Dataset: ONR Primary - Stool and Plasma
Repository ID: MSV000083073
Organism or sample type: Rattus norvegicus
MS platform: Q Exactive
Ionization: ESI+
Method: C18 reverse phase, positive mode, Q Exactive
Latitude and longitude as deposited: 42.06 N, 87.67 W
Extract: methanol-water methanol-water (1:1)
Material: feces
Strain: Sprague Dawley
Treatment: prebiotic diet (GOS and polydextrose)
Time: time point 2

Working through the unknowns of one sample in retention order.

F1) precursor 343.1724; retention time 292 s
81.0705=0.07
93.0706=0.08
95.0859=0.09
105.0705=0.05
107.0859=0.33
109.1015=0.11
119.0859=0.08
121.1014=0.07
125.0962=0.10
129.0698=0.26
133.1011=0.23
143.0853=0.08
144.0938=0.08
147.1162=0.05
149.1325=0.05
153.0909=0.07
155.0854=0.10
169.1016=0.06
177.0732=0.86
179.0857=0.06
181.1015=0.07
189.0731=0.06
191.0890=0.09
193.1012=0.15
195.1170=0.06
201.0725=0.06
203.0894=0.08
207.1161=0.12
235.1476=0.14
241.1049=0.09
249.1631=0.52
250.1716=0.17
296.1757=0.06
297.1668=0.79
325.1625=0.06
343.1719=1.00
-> Best ion formula, uncertain: C21H27O2S+. Confidence 0.58.
Peak assignments: 81.0705 C6H9+; 93.0706 C7H9+; 95.0859 C7H11+; 105.0705 C8H9+; 107.0859 C8H11+; 109.1015 C8H13+; 119.0859 C9H11+; 121.1014 C9H13+; 125.0962 C8H13O+; 129.0698 C10H9+; 133.1011 C10H13+; 143.0853 C11H11+; 147.1162 C11H15+; 149.1325 C11H17+; 153.0909 C9H13O2+; 155.0854 C12H11+; 169.1016 C13H13+; 177.0732 C11H13S+; 179.0857 C14H11+; 181.1015 C14H13+; 189.0731 C12H13S+; 191.0890 C12H15S+; 193.1012 C15H13+; 195.1170 C15H15+; 203.0894 C13H15S+; 207.1161 C16H15+; 235.1476 C18H19+; 241.1049 C16H17S+; 249.1631 C19H21+ (C2H6O2S lost); 250.1716 C19H22+•; 297.1668 C20H25S+ (CH2O2 lost); 325.1625 C21H25OS+ (H2O lost); 343.1719 C21H27O2S+ (precursor)

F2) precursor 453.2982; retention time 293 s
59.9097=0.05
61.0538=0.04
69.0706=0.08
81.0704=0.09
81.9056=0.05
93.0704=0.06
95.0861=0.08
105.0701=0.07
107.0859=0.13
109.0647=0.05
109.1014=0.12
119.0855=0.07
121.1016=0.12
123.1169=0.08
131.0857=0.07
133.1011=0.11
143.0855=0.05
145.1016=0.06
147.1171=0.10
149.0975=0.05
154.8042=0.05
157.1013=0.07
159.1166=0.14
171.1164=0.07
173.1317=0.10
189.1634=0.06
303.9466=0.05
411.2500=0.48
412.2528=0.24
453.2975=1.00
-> Ion C27H42NaO4+, likely [M+Na]+ of C27H42O4; structure open. Confidence 0.77.
Peak assignments: 69.0706 C5H9+; 81.0704 C6H9+; 93.0704 C7H9+; 95.0861 C7H11+; 105.0701 C8H9+; 107.0859 C8H11+; 109.0647 C7H9O+; 109.1014 C8H13+; 119.0855 C9H11+; 121.1016 C9H13+; 123.1169 C9H15+; 131.0857 C10H11+; 133.1011 C10H13+; 143.0855 C11H11+; 145.1016 C11H13+; 147.1171 C11H15+; 157.1013 C12H13+; 159.1166 C12H15+; 171.1164 C13H15+; 189.1634 C14H21+; 411.2500 C24H36NaO4+ (C3H6 lost); 453.2975 C27H42NaO4+ (precursor)
Structure candidates for C27H42O4 [M+Na]+, most likely first: CC(C)OC(=O)CCC(C)C1CCC2C3C(=O)CC4CC(=O)CCC4(C)C3CCC12C, p=0.07; dihydroxy-24-oxocalciol, C=C1C(=CC=C2CCCC3(C)C2CCC3C(C)CCC(=O)C(C)(C)O)CC(O)CC1O, p=0.06; 23S,25-dihydroxy-24-oxocholecalciferol, C=C1CCC(O)CC1=CC=C1CCCC2(C)C1CCC2C(C)CC(O)C(=O)C(C)(C)O, p=0.04; none of these, p=0.83

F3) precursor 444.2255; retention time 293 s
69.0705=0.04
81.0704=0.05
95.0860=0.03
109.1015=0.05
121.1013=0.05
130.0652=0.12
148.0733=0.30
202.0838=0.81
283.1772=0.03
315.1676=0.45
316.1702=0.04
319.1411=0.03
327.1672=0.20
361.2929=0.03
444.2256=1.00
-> Best ion formula, uncertain: C25H31N3NaO3+. This scan alone may not settle the call. Confidence 0.87.
Peak assignments: 69.0705 C5H9+; 81.0704 C6H9+; 95.0860 C7H11+; 109.1015 C8H13+; 121.1013 C9H13+; 130.0652 C9H8N+; 148.0733 C7H11NNaO+; 202.0838 C10H13NNaO2+; 315.1676 C16H24N2NaO3+; 319.1411 C18H20N2NaO2+; 444.2256 C25H31N3NaO3+ (precursor)

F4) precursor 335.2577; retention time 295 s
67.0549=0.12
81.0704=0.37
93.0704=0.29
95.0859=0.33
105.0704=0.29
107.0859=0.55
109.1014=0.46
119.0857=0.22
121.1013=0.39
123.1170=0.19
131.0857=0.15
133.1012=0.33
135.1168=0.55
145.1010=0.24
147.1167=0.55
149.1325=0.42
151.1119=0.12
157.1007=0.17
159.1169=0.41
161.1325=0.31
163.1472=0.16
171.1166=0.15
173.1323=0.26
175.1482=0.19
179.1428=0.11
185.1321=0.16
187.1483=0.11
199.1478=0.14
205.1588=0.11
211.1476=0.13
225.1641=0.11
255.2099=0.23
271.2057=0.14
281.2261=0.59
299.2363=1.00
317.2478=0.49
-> Mass differences fit H2O to 317.2478, 2 H2O to 299.2363, 3 H2O to 281.2261. Fragments with one fitting formula: 173.1323 C13H17+, 161.1325 C12H17+, 159.1169 C12H15+, 151.1119 C10H15O+, 149.1325 C11H17+, 147.1167 C11H15+, 145.1010 C11H13+, 135.1168 C10H15+, 133.1012 C10H13+, 131.0857 C10H11+, 123.1170 C9H15+, 121.1013 C9H13+, 119.0857 C9H11+, 109.1014 C8H13+, 107.0859 C8H11+, 105.0704 C8H9+, 95.0859 C7H11+, 93.0704 C7H9+, 81.0704 C6H9+.

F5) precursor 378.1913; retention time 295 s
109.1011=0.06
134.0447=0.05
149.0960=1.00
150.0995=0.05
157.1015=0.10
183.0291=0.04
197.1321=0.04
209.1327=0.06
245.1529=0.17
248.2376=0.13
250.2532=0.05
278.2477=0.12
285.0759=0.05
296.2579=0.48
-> Tentatively Triptolide, CC(C)C12OC1C1OC13C1(C)CCC4=C(COC4=O)C1CC1OC13C2O or a related isomer (C20H24O6, [M+NH4]+). This ion alone may not settle the call. Confidence 0.51.
Peak assignments: 109.1011 C8H13+; 149.0960 C10H13O+; 157.1015 C12H13+; 183.0291 C8H7O5+; 197.1321 C15H17+; 209.1327 C16H17+

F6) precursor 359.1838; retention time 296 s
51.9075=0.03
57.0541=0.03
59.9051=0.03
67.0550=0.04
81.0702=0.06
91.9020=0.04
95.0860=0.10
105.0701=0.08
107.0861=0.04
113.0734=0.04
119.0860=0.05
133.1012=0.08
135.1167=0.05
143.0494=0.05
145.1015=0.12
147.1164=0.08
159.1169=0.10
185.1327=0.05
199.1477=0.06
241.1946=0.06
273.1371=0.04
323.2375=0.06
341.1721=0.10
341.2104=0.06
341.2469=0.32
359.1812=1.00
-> Fragments with one fitting formula: 159.1169 C12H15+, 145.1015 C11H13+, 135.1167 C10H15+, 133.1012 C10H13+, 119.0860 C9H11+, 107.0861 C8H11+, 105.0701 C8H9+, 95.0860 C7H11+, 81.0702 C6H9+.

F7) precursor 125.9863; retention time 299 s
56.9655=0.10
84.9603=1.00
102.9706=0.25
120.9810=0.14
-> Likely calcium adduct ion: CaC3H4NO2+. Confidence 0.65.

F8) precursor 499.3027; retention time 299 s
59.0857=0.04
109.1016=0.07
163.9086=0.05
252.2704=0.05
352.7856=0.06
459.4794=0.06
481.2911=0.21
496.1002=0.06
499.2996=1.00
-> Fragments with one fitting formula: 109.1016 C8H13+, 59.0857 C4H11+.

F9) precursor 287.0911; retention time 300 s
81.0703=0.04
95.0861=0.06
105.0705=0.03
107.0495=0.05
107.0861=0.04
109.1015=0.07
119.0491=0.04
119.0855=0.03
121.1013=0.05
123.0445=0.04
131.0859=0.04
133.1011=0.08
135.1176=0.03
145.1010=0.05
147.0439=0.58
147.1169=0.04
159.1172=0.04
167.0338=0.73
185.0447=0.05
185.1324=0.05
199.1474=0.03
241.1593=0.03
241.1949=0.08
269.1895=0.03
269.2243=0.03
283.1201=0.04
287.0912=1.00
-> Tentatively Sakuranetin, COc1cc(O)c2c(c1)OC(c1ccc(O)cc1)CC2=O or a related isomer (C16H14O5, [M+H]+). Confidence 0.59.
Peak assignments: 81.0703 C6H9+; 105.0705 C8H9+; 107.0495 C7H7O+; 107.0861 C8H11+; 119.0491 C8H7O+; 119.0855 C9H11+; 123.0445 C7H7O2+; 131.0859 C10H11+; 147.0439 C9H7O2+; 167.0338 C8H7O4+; 185.0447 C8H9O5+; 287.0912 C16H15O5+ (precursor)
Structure candidates for C16H14O5 [M+H]+, most likely first: Helichrysetin, COc1cc(O)cc(O)c1C(=O)C=Cc1ccc(O)cc1, p=0.11; Sakuranetin, COc1cc(O)c2c(c1)OC(c1ccc(O)cc1)CC2=O, p=0.11; COc1cc(O)cc2c1C(=O)CC(c1ccc(O)cc1)O2, p=0.03; none of these, p=0.75

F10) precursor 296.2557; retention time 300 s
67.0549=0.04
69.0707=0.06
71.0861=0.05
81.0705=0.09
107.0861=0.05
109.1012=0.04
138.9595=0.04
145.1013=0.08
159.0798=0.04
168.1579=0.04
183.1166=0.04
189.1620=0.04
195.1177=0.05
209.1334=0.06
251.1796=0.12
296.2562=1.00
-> The ion is C16H35NNaO2+. This ion alone may not settle the call.

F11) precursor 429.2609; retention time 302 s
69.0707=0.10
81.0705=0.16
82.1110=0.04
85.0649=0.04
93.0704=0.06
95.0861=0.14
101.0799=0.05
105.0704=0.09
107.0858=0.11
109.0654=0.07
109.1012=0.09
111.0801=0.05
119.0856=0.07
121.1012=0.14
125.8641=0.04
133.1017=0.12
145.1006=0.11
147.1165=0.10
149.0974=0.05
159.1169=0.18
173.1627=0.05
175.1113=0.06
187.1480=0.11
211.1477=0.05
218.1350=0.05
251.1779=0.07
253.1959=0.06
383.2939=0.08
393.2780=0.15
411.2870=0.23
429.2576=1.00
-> Fragments with one fitting formula: 159.1169 C12H15+, 133.1017 C10H13+, 121.1012 C9H13+, 119.0856 C9H11+, 111.0801 C7H11O+, 109.1012 C8H13+, 109.0654 C7H9O+, 107.0858 C8H11+, 105.0704 C8H9+, 95.0861 C7H11+, 93.0704 C7H9+, 85.0649 C5H9O+, 81.0705 C6H9+.

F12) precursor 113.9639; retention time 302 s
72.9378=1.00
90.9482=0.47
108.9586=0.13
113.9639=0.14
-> Likely iron adduct ion: FeC2H4NO+. Confidence 0.97.

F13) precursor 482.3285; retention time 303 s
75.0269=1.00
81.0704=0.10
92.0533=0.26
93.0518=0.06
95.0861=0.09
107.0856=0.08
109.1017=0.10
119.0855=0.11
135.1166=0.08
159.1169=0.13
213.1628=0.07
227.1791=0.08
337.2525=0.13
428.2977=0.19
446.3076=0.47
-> Ion C27H48NO4S+, likely [M+H]+ of C27H47NO4S; structure open. Class: Steroids and steroid derivatives. Confidence 0.89.
Peak assignments: 75.0269 C3H7S+; 81.0704 C6H9+; 92.0533 C3H10NS+; 95.0861 C7H11+; 107.0856 C8H11+; 109.1017 C8H13+; 119.0855 C9H11+; 135.1166 C10H15+; 159.1169 C12H15+; 227.1791 C17H23+; 337.2525 C24H33O+; 428.2977 C27H42NOS+ (3 H2O lost)
Structure candidates for C27H47NO4S [M+H]+, most likely first: CSCCNC(=O)CCC(C)C1CCC2C3C(O)C(O)C4CC(O)CCC4(C)C3CCC12C, p=0.45; CSCCNC(=O)CCC(C)C1CCC2C3C(O)CC4CC(O)CCC4(C)C3CC(O)C12C, p=0.21; none of these, p=0.34

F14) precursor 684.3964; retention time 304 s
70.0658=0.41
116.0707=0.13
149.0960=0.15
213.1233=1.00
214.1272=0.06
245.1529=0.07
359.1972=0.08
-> Fragments with one fitting formula: 149.0960 C10H13O+, 116.0707 C5H10NO2+.

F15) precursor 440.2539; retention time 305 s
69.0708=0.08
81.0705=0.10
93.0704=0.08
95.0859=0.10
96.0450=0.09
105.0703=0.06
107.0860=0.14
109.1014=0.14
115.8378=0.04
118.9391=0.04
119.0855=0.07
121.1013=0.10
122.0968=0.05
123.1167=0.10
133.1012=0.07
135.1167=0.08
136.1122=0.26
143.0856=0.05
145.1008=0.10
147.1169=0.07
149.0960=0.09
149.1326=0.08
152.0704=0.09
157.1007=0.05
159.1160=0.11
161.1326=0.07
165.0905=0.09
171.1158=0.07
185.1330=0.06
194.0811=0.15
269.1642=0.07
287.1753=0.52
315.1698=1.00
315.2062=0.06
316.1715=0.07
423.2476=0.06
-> Best ion formula, uncertain: C25H34N3O4+. This ion alone may not settle the call. Confidence 0.69.
Peak assignments: 69.0708 C5H9+; 81.0705 C6H9+; 93.0704 C7H9+; 95.0859 C7H11+; 96.0450 C5H6NO+; 105.0703 C8H9+; 107.0860 C8H11+; 109.1014 C8H13+; 119.0855 C9H11+; 121.1013 C9H13+; 122.0968 C8H12N+; 123.1167 C9H15+; 133.1012 C10H13+; 135.1167 C10H15+; 136.1122 C9H14N+; 143.0856 C11H11+; 145.1008 C11H13+; 147.1169 C11H15+; 149.0960 C10H13O+; 149.1326 C11H17+; 152.0704 C8H10NO2+; 157.1007 C12H13+; 161.1326 C12H17+; 165.0905 C10H13O2+; 185.1330 C14H17+; 194.0811 C10H12NO3+; 269.1642 C17H21N2O+; 287.1753 C17H23N2O2+; 315.1698 C18H23N2O3+; 315.2062 C19H27N2O2+

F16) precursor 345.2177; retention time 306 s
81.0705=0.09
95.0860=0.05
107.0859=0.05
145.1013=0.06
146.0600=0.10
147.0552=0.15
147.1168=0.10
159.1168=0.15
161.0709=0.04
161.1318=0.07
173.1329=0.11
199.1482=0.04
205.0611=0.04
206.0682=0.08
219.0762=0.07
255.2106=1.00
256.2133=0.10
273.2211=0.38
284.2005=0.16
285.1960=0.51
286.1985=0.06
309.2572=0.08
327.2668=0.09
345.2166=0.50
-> Ion C20H29N2O3+, likely [M+H]+ of C20H28N2O3; structure open. This scan alone may not settle the call. Confidence 0.77.
Peak assignments: 81.0705 C6H9+; 95.0860 C7H11+; 107.0859 C8H11+; 145.1013 C11H13+; 146.0600 C9H8NO+; 147.0552 C8H7N2O+; 147.1168 C11H15+; 159.1168 C12H15+; 161.0709 C9H9N2O+; 161.1318 C12H17+; 173.1329 C13H17+; 199.1482 C15H19+; 205.0611 C10H9N2O3+; 219.0762 C11H11N2O3+; 255.2106 C19H27+ (CH2N2O3 lost); 273.2211 C19H29O+ (CN2O2 lost); 284.2005 C19H26NO+ (CH3NO2 lost); 285.1960 C18H25N2O+ (C2H4O2 lost); 345.2166 C20H29N2O3+ (precursor)
